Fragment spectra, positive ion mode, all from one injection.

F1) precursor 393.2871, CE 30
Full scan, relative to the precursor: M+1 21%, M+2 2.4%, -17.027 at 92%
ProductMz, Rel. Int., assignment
377.2638, 16, 
376.2604, 100, C21H34N3O3+ (loss of NH3)
264.2694, 4, C18H34N+ (loss of C3H3N3O3)
184.0738, 8, 
155.0108, 6, 
71.0858, 2, 
57.0700, 4, 
Tentatively CC(C)(C)C(=O)Nc1cc(NC(=O)C(C)(C)C)cc(NC(=O)C(C)(C)C)c1 (C21H33N3O3, [M+NH4]+). Another ion of the same compound would help confirm this. Estimated probability 0.68. RT 5.8 min.

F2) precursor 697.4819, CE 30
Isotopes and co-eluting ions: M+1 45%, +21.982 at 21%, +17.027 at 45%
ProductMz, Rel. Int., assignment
600.5089, 28, 
599.5034, 100, C39H67O4+ (loss of H3PO4)
543.4746, 25, 
525.4659, 19, 
339.2887, 13, 
337.2727, 43, 
263.2381, 24, C18H31O+
261.2221, 14, C18H29O+
245.2268, 14, C18H29+
192.2346, 8, 
177.1648, 10, C13H21+
175.1489, 8, C13H19+
163.1491, 10, C12H19+
161.1332, 11, C12H17+
155.0113, 24, C3H8O5P+
149.1330, 16, C11H17+
147.1181, 13, C11H15+
137.1329, 18, C10H17+
135.1166, 19, C10H15+
133.1021, 11, C10H13+
123.1176, 22, C9H15+
121.1018, 22, C9H13+
119.0859, 20, C9H11+
109.1014, 48, C8H13+
107.0860, 26, C8H11+
97.1016, 16, C7H13+
95.0859, 57, C7H11+
93.0701, 24, C7H9+
91.0542, 10, C7H7+
83.0859, 24, C6H11+
81.0700, 66, C6H9+
79.0545, 16, C6H7+
A weak lead: PA 36:4, C39H69O8P, [M+H]+. Estimated probability 0.56. RT 5.8 min.

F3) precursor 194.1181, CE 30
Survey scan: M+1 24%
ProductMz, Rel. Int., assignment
194.1183, 100, C11H16NO2+ (precursor)
176.0704, 5, 
153.0774, 78, 
135.0446, 64, C8H7O2+ (loss of C3H9N)
126.9767, 5, 
111.9970, 5, 
96.0820, 5, C6H10N+ (loss of C5H6O2)
89.0598, 11, 
67.0293, 12, 
58.0653, 30, C3H8N+ (loss of C8H8O2)
45.0336, 7, C2H5O+ (loss of C9H11NO)
C11H16NO2+; most likely C11H16NO2 as [M]+. No structure assigned. Estimated probability 0.76. RT 5.8 min.
Structure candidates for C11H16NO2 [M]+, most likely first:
  (3-carboxyphenyl)methyl-trimethylazanium, C[N+](C)(C)Cc1cccc(C(=O)O)c1 (0.23)
  (4-carboxyphenyl)methyl-trimethylazanium, C[N+](C)(C)Cc1ccc(C(=O)O)cc1 (0.23)
  none of these (0.54)

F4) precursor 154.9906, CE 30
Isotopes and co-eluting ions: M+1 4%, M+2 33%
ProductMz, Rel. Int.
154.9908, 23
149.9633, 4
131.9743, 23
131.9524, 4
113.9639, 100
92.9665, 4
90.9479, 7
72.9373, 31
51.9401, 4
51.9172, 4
Likely inorganic or metal-containing ion. Estimated probability 0.80. RT 5.8 min.

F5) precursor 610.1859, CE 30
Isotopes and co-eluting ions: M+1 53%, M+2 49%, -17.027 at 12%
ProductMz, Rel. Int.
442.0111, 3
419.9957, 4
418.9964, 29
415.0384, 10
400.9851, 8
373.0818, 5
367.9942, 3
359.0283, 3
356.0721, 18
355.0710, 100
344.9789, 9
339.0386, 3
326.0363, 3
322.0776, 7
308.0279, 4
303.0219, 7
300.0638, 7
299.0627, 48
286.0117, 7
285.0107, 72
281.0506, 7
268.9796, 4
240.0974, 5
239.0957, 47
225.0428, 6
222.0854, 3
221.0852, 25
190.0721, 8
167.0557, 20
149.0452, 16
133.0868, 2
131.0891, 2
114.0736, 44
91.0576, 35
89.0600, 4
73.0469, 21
Likely siloxane background ion. Estimated probability 0.95. RT 5.8 min.

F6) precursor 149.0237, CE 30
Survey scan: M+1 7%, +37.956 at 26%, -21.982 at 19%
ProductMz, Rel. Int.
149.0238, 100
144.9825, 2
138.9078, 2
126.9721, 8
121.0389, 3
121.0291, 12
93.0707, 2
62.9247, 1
Composition C8H5O3+; not identified further. RT 5.8 min.

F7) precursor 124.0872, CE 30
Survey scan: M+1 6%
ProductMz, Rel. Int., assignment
124.0873, 100, C6H10N3+ (precursor)
83.0605, 3, C4H7N2+ (loss of C2H3N)
42.0340, 49, C2H4N+ (loss of C4H6N2)
C6H10N3+; most likely C6H9N3 as [M+H]+. No structure assigned. Estimated probability 0.83. RT 5.8 min.
Structure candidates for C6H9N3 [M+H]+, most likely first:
  3,3'-Iminobispropanenitrile, N#CCCNCCC#N (0.30)
  2-amino-4,6-dimethylpyrimidine, Cc1cc(C)nc(N)n1 (0.03)
  none of these (0.67)

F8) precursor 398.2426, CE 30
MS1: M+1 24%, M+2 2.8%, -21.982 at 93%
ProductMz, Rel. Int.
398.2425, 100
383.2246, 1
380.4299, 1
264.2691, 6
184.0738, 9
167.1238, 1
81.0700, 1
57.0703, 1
By mass alone: 81.0700 C6H9+, 57.0703 C4H9+. RT 5.8 min.

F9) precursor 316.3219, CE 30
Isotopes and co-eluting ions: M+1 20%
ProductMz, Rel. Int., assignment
316.3219, 100, C19H42NO2+ (precursor)
299.3150, 1, 
298.3115, 5, C19H40NO+ (loss of H2O)
297.2987, 1, 
254.2849, 1, C17H36N+ (loss of C2H6O2)
106.0865, 7, C4H12NO2+
102.0914, 1, C5H12NO+
88.0759, 3, C4H10NO+
85.1014, 1, C6H13+
71.0857, 1, C5H11+
70.0654, 1, C4H8N+
57.0700, 2, C4H9+
Tentatively 2-[2-hydroxyethyl(pentadecyl)amino]ethanol, CCCCCCCCCCCCCCCN(CCO)CCO or a related isomer (C19H41NO2, [M+H]+). Estimated probability 0.54. RT 5.8 min.
Structure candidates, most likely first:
  2-[2-hydroxyethyl(pentadecyl)amino]ethanol, CCCCCCCCCCCCCCCN(CCO)CCO as [M+H]+ (0.54)
  FA 19:0, CCCCCCCCCCCCCCCCCCC(=O)O as [M+NH4]+ (0.04)
  none of these (0.42)

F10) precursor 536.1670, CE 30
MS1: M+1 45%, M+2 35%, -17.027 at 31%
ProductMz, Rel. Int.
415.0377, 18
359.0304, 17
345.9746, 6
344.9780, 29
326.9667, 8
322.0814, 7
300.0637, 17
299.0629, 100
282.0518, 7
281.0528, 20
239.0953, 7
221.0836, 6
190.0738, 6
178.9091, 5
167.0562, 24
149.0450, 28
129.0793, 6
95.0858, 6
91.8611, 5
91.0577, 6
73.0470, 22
By mass alone: 149.0450 C5H9O5+, 95.0858 C7H11+. RT 5.8 min.

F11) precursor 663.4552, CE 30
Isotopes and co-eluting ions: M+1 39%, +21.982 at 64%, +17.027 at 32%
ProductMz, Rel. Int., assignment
552.3318, 5, 
551.3300, 20, C34H48O4P+ (loss of C8H16)
496.2704, 19, 
495.2668, 100, C30H40O4P+ (loss of C12H24)
440.2084, 6, 
439.2042, 35, C26H32O4P+
383.1427, 5, C22H24O4P+
136.0625, 3, 
Likely Tris(2,4-di-tert-butylphenyl)phosphate, CC(C)(C)c1ccc(OP(=O)(Oc2ccc(C(C)(C)C)cc2C(C)(C)C)Oc2ccc(C(C)(C)C)cc2C(C)(C)C)c(C(C)(C)C)c1 (C42H63O4P, [M+H]+). Class: Organic phosphoric acids and derivatives. Estimated probability 0.83. RT 5.8 min.
Structure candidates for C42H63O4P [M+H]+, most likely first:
  Tris(2,4-di-tert-butylphenyl)phosphate, CC(C)(C)c1ccc(OP(=O)(Oc2ccc(C(C)(C)C)cc2C(C)(C)C)Oc2ccc(C(C)(C)C)cc2C(C)(C)C)c(C(C)(C)C)c1 (0.83)
  none of these (0.17)

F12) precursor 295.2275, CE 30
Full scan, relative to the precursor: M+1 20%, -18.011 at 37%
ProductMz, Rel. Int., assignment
232.0375, 53, 
175.1120, 45, 
165.1274, 49, C11H17O+ (loss of C7H14O2)
109.1018, 66, C8H13+ (loss of C10H18O3)
100.0764, 97, 
95.0860, 58, C7H11+
83.0858, 100, C6H11+
Ion formula probably C18H31O3+. Estimated probability 0.73. RT 5.8 min.
Structure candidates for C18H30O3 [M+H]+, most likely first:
  14-pentyl-1-oxacyclotetradec-10-ene-2,13-dione, CCCCCC1OC(=O)CCCCCCCC=CCC1=O (0.13)
  none of these (0.87)

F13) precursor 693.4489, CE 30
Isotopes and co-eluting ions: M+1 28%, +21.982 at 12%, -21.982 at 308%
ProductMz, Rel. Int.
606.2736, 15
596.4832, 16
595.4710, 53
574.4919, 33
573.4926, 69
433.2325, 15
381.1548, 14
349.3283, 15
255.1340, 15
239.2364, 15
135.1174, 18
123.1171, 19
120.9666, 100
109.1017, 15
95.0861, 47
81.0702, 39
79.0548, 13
Composition C37H67NaO8P+; not identified further. RT 5.8 min.

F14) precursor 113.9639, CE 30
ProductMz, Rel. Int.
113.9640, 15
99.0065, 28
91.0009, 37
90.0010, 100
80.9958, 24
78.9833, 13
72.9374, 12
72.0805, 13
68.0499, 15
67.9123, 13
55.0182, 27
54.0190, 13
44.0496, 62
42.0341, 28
Unknown. RT 5.8 min.

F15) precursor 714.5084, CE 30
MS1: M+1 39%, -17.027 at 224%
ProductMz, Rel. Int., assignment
600.5074, 25, 
599.5035, 100, 
459.1890, 25, 
437.2072, 15, 
337.2742, 12, C21H37O3+
263.2389, 24, 
161.1320, 16, C12H17+
149.1330, 12, C11H17+
137.1320, 11, C10H17+
135.1176, 15, C10H15+
123.1173, 17, C9H15+
121.1017, 13, C9H13+
109.1014, 17, C8H13+
97.1012, 14, C7H13+
95.0859, 54, C7H11+
93.0705, 18, C7H9+
83.0863, 16, C6H11+
81.0701, 55, C6H9+
Composition C39H73NO8P+; not identified further. Class: Glycerophospholipids. Estimated probability 0.96. RT 5.8 min.

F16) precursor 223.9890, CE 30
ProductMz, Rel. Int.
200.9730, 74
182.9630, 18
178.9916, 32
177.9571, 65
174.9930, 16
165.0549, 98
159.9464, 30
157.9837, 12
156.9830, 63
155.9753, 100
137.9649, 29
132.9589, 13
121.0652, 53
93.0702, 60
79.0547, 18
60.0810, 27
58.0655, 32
No annotation. RT 5.8 min.

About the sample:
Acquired on: Thermo Orbitrap Exploris 120
Group: thermophile
Method: positive ion mode
Strain: isolate BR2
Treatment: thermophilic isolate inoculated, 55 C for 48 hours
Material: sterilized milk culture
This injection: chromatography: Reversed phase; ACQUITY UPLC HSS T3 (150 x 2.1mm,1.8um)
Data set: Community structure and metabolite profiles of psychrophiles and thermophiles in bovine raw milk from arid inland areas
